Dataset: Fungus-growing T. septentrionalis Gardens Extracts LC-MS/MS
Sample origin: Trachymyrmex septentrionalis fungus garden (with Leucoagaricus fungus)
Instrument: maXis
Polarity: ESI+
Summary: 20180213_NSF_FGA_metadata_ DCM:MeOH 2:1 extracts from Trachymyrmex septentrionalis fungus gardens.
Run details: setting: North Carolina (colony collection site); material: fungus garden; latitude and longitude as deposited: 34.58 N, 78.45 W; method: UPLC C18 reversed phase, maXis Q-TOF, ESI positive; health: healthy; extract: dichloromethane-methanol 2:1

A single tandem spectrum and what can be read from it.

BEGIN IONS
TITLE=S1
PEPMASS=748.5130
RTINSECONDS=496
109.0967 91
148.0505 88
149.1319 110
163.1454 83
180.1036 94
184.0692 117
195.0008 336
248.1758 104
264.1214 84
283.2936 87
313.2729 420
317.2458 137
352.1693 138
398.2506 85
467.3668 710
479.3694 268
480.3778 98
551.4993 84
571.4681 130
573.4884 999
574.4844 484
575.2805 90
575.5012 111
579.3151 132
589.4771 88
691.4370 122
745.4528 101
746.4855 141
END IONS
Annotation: Ion formula probably C39H75NO10P+.
Peaks:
m/z 691.4370 C35H66NO10P+•
m/z 589.4771 C37H66O3P+ (loss of C2H9NO7)
m/z 579.3151 C27H50NO10P+•
m/z 575.5012 C37H67O4+ (loss of C2H8NO6P)
m/z 574.4844 C36H64NO4+ (loss of C3H11O6P)
m/z 573.4884 C37H65O4+ (loss of C2H10NO6P)
m/z 480.3778 C25H55NO5P+
m/z 467.3668 C28H52O3P+
m/z 317.2458 C21H33O2+
m/z 313.2729 C19H37O3+
m/z 264.1214 C14H18NO4+
m/z 149.1319 C11H17+
